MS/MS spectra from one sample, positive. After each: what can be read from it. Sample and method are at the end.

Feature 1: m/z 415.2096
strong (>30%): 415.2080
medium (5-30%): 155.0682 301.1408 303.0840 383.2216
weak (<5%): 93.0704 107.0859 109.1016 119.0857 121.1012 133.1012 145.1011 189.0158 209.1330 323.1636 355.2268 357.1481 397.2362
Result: Ion formula probably C22H32NaO6+. A better scan would help confirm this. Elutes at 10.6 min.
Peaks:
415.2080 = C22H32NaO6+ (precursor)
323.1636 = C19H24NaO3+ (loss of C3H8O3)
303.0840 = C14H16NaO6+
209.1330 = C16H17+
189.0158 = C8H6NaO4+
155.0682 = C6H12NaO3+
145.1011 = C11H13+
133.1012 = C10H13+
121.1012 = C9H13+
119.0857 = C9H11+
109.1016 = C8H13+
107.0859 = C8H11+
93.0704 = C7H9+

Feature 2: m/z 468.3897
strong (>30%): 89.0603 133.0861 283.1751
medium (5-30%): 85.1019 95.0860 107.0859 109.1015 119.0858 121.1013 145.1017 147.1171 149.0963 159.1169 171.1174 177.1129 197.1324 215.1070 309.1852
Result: Ion C24H54NO7+, likely [M+NH4]+ of C24H50O7; structure open. Class: Organooxygen compounds. Elutes at 10.6 min.
Peaks:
283.1751 = C12H27O7+
197.1324 = C15H17+
171.1174 = C13H15+
159.1169 = C12H15+
149.0963 = C10H13O+
147.1171 = C11H15+
145.1017 = C11H13+
121.1013 = C9H13+
119.0858 = C9H11+
109.1015 = C8H13+
107.0859 = C8H11+
95.0860 = C7H11+
85.1019 = C6H13+
Structure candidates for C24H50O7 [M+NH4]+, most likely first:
Hexaethylene glycol monododecyl ether, CCCCCCCCCCCCOCCOCCOCCOCCOCCOCCO (38%)
CCCCCCCCCCC(C)OCCOCCOCCOCCOCCOCCO (in silico) (5%)
something else (57%)

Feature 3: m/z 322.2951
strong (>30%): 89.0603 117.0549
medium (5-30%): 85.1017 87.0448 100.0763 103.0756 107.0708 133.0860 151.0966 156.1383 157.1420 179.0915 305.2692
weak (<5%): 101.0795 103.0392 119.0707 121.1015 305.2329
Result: Tentatively 2-[2-(2-undecoxyethoxy)ethoxy]ethanol, CCCCCCCCCCCOCCOCCOCCO or a related isomer (C17H36O4, [M+NH4]+). Class: Organooxygen compounds. Elutes at 10.6 min.
Peaks:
305.2692 = C17H37O4+ (loss of NH3)
156.1383 = C9H18NO+
151.0966 = C6H15O4+
117.0549 = C5H9O3+
107.0708 = C4H11O3+
103.0756 = C5H11O2+
87.0448 = C4H7O2+
85.1017 = C6H13+
Structure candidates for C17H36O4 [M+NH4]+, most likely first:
2-[2-(2-undecoxyethoxy)ethoxy]ethanol, CCCCCCCCCCCOCCOCCOCCO (35%)
something else (65%)

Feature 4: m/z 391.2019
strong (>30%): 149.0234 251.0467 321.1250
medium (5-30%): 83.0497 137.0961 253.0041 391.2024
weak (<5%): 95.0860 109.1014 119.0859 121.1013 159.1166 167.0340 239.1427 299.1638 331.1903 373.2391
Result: Ion C22H32O4P+, likely [M+H]+ of C22H31O4P; structure open. Class: Organic phosphoric acids and derivatives. Elutes at 10.5 min.
Peaks:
391.2024 = C22H32O4P+ (precursor)
321.1250 = C17H22O4P+ (loss of C5H10)
251.0467 = C12H12O4P+
137.0961 = C9H13O+
83.0497 = C5H7O+
Structure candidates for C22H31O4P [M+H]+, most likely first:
bis[4-(2-methylbutan-2-yl)phenyl] hydrogen phosphate, CCC(C)(C)c1ccc(OP(=O)(O)Oc2ccc(C(C)(C)CC)cc2)cc1 (11%)
something else (89%)

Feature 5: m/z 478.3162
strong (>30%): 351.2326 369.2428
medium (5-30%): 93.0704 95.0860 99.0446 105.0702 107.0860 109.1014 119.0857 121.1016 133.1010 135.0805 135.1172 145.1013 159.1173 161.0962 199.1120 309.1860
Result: Ion C27H44NO6+, likely [M+NH4]+ of C27H40O6; structure open. Elutes at 10.7 min.
Peaks:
369.2428 = C24H33O3+
351.2326 = C24H31O2+
199.1120 = C14H15O+
161.0962 = C11H13O+
159.1173 = C12H15+
145.1013 = C11H13+
135.1172 = C10H15+
135.0805 = C9H11O+
133.1010 = C10H13+
121.1016 = C9H13+
119.0857 = C9H11+
109.1014 = C8H13+
107.0860 = C8H11+
105.0702 = C8H9+
99.0446 = C5H7O2+
95.0860 = C7H11+
93.0704 = C7H9+

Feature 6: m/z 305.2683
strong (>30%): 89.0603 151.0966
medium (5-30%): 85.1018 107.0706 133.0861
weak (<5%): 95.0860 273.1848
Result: Likely 2-[2-(2-undecoxyethoxy)ethoxy]ethanol, CCCCCCCCCCCOCCOCCOCCO or a close isomer (C17H36O4, [M+H]+). Class: Organooxygen compounds. Elutes at 10.7 min.
Peaks:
151.0966 = C6H15O4+
107.0706 = C4H11O3+
85.1018 = C6H13+
Structure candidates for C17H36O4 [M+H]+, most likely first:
2-[2-(2-undecoxyethoxy)ethoxy]ethanol, CCCCCCCCCCCOCCOCCOCCO (71%)
2-[2-[2-(8-methyldecoxy)ethoxy]ethoxy]ethanol, CCC(C)CCCCCCCOCCOCCOCCO (3%)
something else (26%)

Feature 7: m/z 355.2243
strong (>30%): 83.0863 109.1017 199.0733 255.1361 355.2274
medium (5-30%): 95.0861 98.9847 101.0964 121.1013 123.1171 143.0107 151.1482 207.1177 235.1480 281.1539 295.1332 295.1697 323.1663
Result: Ion C16H36O6P+, likely [M+H]+ of C16H35O6P; structure open. Class: Organic phosphoric acids and derivatives. A better scan would help confirm this. Elutes at 10.4 min.
Peaks:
355.2274 = C16H36O6P+ (precursor)
255.1361 = C10H24O5P+
199.0733 = C6H16O5P+
151.1482 = C11H19+
143.0107 = C2H8O5P+
123.1171 = C9H15+
121.1013 = C9H13+
109.1017 = C8H13+
101.0964 = C6H13O+
98.9847 = H4O4P+
95.0861 = C7H11+
83.0863 = C6H11+
Structure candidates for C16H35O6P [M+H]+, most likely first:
CCCCOCCOP(=O)(OCCCC)OCCOCCCC (in silico) (18%)
something else (82%)

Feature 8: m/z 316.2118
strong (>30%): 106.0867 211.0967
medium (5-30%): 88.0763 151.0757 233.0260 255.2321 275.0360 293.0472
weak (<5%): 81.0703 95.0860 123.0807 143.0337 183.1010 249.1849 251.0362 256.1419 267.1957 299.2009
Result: Ion formula probably C16H30NO5+. Some main peaks are unassigned, so the spectrum may be mixed. Elutes at 10.3 min.

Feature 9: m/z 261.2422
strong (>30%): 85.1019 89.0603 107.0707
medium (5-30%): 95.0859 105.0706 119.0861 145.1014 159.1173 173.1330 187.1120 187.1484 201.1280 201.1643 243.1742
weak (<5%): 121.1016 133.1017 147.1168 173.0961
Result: Tentatively 2-(2-undecoxyethoxy)ethanol, CCCCCCCCCCCOCCOCCO or a related isomer (C15H32O3, [M+H]+). Elutes at 10.7 min.
Peaks:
121.1016 = C9H13+
107.0707 = C4H11O3+
95.0859 = C7H11+
85.1019 = C6H13+
Structure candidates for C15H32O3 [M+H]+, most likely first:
2-(2-undecoxyethoxy)ethanol, CCCCCCCCCCCOCCOCCO (24%)
something else (76%)

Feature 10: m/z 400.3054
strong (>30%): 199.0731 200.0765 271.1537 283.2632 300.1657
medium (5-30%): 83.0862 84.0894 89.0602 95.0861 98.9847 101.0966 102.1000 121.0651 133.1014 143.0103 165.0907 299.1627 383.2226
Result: Tentatively Triton X-45(n=4), CC(C)(C)CC(C)(C)c1ccc(OCCOCCOCCOCCO)cc1 or a related isomer (C22H38O5, [M+NH4]+). Elutes at 10.4 min.

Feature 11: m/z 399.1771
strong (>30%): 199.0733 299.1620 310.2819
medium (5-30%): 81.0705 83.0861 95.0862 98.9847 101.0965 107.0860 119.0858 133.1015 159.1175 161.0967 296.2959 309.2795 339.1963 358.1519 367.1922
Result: Ion formula probably C18H32KO7+. This ion alone may not settle the call. Elutes at 10.5 min.
Peaks:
299.1620 = C14H28KO4+
199.0733 = C8H16KO3+
161.0967 = C11H13O+
159.1175 = C12H15+
133.1015 = C10H13+
119.0858 = C9H11+
107.0860 = C8H11+
101.0965 = C6H13O+
98.9847 = C2H4KO2+
95.0862 = C7H11+
83.0861 = C6H11+
81.0705 = C6H9+

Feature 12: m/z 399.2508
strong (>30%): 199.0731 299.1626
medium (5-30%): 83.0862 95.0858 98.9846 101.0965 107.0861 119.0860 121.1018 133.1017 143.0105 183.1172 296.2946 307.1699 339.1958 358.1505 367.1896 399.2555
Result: Likely Tri(butoxyethyl)phosphate, CCCCOCCOP(=O)(OCCOCCCC)OCCOCCCC (C18H39O7P, [M+H]+). Class: Organic phosphoric acids and derivatives. Elutes at 10.5 min.
Peaks:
399.2555 = C18H40O7P+ (precursor)
299.1626 = C12H28O6P+
199.0731 = C6H16O5P+
183.1172 = C14H15+
143.0105 = C2H8O5P+
133.1017 = C10H13+
121.1018 = C9H13+
119.0860 = C9H11+
107.0861 = C8H11+
101.0965 = C6H13O+
98.9846 = H4O4P+
95.0858 = C7H11+
83.0862 = C6H11+
Structure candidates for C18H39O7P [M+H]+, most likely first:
Tri(butoxyethyl)phosphate, CCCCOCCOP(=O)(OCCOCCCC)OCCOCCCC (78%)
tris[2-(2-methylpropoxy)ethyl] phosphate, CC(C)COCCOP(=O)(OCCOCC(C)C)OCCOCC(C)C (4%)
tris(6-hydroxyhexyl) phosphate, O=P(OCCCCCCO)(OCCCCCCO)OCCCCCCO (3%)
something else (15%)

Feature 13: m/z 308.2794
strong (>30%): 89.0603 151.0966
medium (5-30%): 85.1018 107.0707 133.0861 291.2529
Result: Tentatively 2-[2-(2-decoxyethoxy)ethoxy]ethanol, CCCCCCCCCCOCCOCCOCCO or a related isomer (C16H34O4, [M+NH4]+). Elutes at 10.3 min.
Peaks:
291.2529 = C16H35O4+ (loss of NH3)
151.0966 = C6H15O4+
107.0707 = C4H11O3+
85.1018 = C6H13+
Structure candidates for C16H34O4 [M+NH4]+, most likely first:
2-[2-(2-decoxyethoxy)ethoxy]ethanol, CCCCCCCCCCOCCOCCOCCO (56%)
2-[2-[2-(8-methylnonoxy)ethoxy]ethoxy]ethanol, CC(C)CCCCCCCOCCOCCOCCO (11%)
something else (33%)

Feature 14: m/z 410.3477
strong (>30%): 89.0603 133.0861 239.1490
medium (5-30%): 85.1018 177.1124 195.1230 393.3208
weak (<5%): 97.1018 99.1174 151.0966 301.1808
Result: Tentatively 2-[2-[2-[2-(2-undecoxyethoxy)ethoxy]ethoxy]ethoxy]ethanol, CCCCCCCCCCCOCCOCCOCCOCCOCCO or a related isomer (C21H44O6, [M+NH4]+). Class: Organooxygen compounds. Elutes at 10.6 min.
Peaks:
239.1490 = C10H23O6+
195.1230 = C8H19O5+
151.0966 = C6H15O4+
85.1018 = C6H13+
Structure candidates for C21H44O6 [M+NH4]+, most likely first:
2-[2-[2-[2-(2-undecoxyethoxy)ethoxy]ethoxy]ethoxy]ethanol, CCCCCCCCCCCOCCOCCOCCOCCOCCO (66%)
CC(C)CCCCCCCCOCCOCCOCCOCCOCCO (5%)
something else (29%)

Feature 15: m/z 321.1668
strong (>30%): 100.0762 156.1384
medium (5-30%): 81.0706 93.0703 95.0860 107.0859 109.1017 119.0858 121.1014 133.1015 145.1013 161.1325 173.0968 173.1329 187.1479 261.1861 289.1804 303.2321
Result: Low-mass fragments fit 161.1325 C12H17+, 156.1384 C9H18NO+, 145.1013 C11H13+, 133.1015 C10H13+, 121.1014 C9H13+, 119.0858 C9H11+, 109.1017 C8H13+, 107.0859 C8H11+, 100.0762 C5H10NO+, 95.0860 C7H11+, 93.0703 C7H9+, 81.0706 C6H9+. Elutes at 10.6 min.

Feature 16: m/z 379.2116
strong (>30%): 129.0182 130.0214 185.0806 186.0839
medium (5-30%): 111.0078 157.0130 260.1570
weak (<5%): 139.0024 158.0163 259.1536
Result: Ion C21H31O6+, likely [M+H]+ of C21H30O6; structure open. A better scan would help confirm this. Elutes at 10.5 min.
Peaks:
185.0806 = C9H13O4+
157.0130 = C6H5O5+
129.0182 = C5H5O4+
111.0078 = C5H3O3+
Structure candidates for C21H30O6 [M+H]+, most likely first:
6-beta-Hydroxycortisol, CC12CCC(=O)C=C1C(O)CC1C2C(O)CC2(C)C1CCC2(O)C(=O)CO (17%)
something else (83%)

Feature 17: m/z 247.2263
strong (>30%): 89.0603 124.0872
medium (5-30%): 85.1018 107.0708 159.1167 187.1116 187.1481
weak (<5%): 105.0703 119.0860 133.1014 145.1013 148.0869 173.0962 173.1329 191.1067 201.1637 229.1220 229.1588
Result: Ion C14H31O3+, likely [M+H]+ of C14H30O3; structure open. Elutes at 10.4 min.

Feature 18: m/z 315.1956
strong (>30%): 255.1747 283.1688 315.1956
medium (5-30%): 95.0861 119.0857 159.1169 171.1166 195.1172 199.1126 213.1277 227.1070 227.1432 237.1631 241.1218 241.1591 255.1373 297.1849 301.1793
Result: Composition C20H27O3+; not identified further. Elutes at 10.6 min.
Peaks:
315.1956 = C20H27O3+ (precursor)
297.1849 = C20H25O2+ (loss of H2O)
255.1747 = C18H23O+ (loss of C2H4O2)
241.1591 = C17H21O+ (loss of C3H6O2)
227.1432 = C16H19O+ (loss of C4H8O2)
227.1070 = C15H15O2+ (loss of C5H12O)
213.1277 = C15H17O+
199.1126 = C14H15O+
195.1172 = C15H15+
171.1166 = C13H15+
159.1169 = C12H15+
119.0857 = C9H11+
95.0861 = C7H11+

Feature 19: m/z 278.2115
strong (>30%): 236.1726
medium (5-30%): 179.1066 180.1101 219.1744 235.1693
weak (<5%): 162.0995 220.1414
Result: Ion formula probably C17H28NO2+. Some main peaks are unassigned, so the spectrum may be mixed. Elutes at 10.4 min.

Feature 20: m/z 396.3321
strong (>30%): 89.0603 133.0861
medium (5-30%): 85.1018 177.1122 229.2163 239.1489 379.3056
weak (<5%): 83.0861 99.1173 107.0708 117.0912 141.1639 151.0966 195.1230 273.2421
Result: Tentatively 2-[2-[2-[2-(2-decoxyethoxy)ethoxy]ethoxy]ethoxy]ethanol, CCCCCCCCCCOCCOCCOCCOCCOCCO or a related isomer (C20H42O6, [M+NH4]+). Class: Organooxygen compounds. Elutes at 10.3 min.
Peaks:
379.3056 = C20H43O6+ (loss of NH3)
239.1489 = C10H23O6+
177.1122 = C8H17O4+
151.0966 = C6H15O4+
133.0861 = C6H13O3+
89.0603 = C4H9O2+
85.1018 = C6H13+
Structure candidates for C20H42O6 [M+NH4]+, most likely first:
2-[2-[2-[2-(2-decoxyethoxy)ethoxy]ethoxy]ethoxy]ethanol, CCCCCCCCCCOCCOCCOCCOCCOCCO (51%)
CCCCC(C)CCCCOCCOCCOCCOCCOCCO (6%)
CCCCCCC(C)CCOCCOCCOCCOCCOCCO (5%)
CC(C)CCCCCCCOCCOCCOCCOCCOCCO (4%)
CCCCCC(C)CCCOCCOCCOCCOCCOCCO (4%)
something else (30%)

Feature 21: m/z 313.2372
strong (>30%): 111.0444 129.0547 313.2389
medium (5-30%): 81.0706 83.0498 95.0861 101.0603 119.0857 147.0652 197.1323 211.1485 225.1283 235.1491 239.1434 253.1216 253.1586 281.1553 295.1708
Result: Ion formula probably C18H33O4+. Elutes at 10.5 min.
Peaks:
313.2389 = C18H33O4+ (precursor)
211.1485 = C16H19+
197.1323 = C15H17+
147.0652 = C6H11O4+
129.0547 = C6H9O3+
119.0857 = C9H11+
111.0444 = C6H7O2+
101.0603 = C5H9O2+
95.0861 = C7H11+
83.0498 = C5H7O+
81.0706 = C6H9+

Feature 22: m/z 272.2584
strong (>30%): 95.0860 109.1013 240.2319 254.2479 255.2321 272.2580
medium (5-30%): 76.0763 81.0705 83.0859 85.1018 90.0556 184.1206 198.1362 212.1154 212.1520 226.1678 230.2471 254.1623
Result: Ion C16H34NO2+, likely [M+H]+ of C16H33NO2; structure open. Elutes at 10.5 min.
Peaks:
272.2580 = C16H34NO2+ (precursor)
255.2321 = C16H31O2+ (loss of NH3)
254.2479 = C16H32NO+ (loss of H2O)
109.1013 = C8H13+
95.0860 = C7H11+
90.0556 = C3H8NO2+
85.1018 = C6H13+
83.0859 = C6H11+
81.0705 = C6H9+
76.0763 = C3H10NO+
Structure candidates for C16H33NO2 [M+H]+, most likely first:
Myristoyl Ethanolamide, CCCCCCCCCCCCCC(=O)NCCO (11%)
something else (89%)

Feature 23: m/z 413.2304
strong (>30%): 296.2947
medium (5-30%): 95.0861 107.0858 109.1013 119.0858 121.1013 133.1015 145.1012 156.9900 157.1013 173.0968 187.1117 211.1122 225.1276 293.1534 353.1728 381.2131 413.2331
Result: Ion C18H38O8P+, likely [M+H]+ of C18H37O8P; structure open. A better scan would help confirm this. Elutes at 10.4 min.
Peaks:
413.2331 = C18H38O8P+ (precursor)
353.1728 = C15H30O7P+ (loss of C3H8O)
225.1276 = C16H17O+
211.1122 = C15H15O+
187.1117 = C13H15O+
173.0968 = C12H13O+
157.1013 = C12H13+
156.9900 = C2H6O6P+
145.1012 = C11H13+
133.1015 = C10H13+
121.1013 = C9H13+
119.0858 = C9H11+
109.1013 = C8H13+
107.0858 = C8H11+
95.0861 = C7H11+
Structure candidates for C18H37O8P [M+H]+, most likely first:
CCCCOCCOP(=O)(OCCOCCCC)OCC(=O)OCCCC (in silico) (14%)
something else (86%)

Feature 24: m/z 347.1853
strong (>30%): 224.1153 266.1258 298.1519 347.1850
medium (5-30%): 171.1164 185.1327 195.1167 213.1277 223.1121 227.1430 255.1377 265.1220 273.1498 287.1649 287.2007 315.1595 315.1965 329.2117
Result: Ion formula probably C20H27O5+. Elutes at 10.3 min.

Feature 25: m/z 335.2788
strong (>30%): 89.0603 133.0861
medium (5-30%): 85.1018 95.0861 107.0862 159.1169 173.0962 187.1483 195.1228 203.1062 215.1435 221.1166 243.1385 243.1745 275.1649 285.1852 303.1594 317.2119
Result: Ion C18H39O5+, likely [M+H]+ of C18H38O5; structure open. Class: Organooxygen compounds. A better scan would help confirm this. Elutes at 10.4 min.
Peaks:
195.1228 = C8H19O5+
159.1169 = C12H15+
107.0862 = C8H11+
95.0861 = C7H11+
85.1018 = C6H13+
Structure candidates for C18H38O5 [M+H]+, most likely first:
2-[2-[2-(2-decoxyethoxy)ethoxy]ethoxy]ethanol, CCCCCCCCCCOCCOCCOCCOCCO (16%)
something else (84%)

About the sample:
Source given for the study: environmental samples
Acquired on: Q Exactive
Study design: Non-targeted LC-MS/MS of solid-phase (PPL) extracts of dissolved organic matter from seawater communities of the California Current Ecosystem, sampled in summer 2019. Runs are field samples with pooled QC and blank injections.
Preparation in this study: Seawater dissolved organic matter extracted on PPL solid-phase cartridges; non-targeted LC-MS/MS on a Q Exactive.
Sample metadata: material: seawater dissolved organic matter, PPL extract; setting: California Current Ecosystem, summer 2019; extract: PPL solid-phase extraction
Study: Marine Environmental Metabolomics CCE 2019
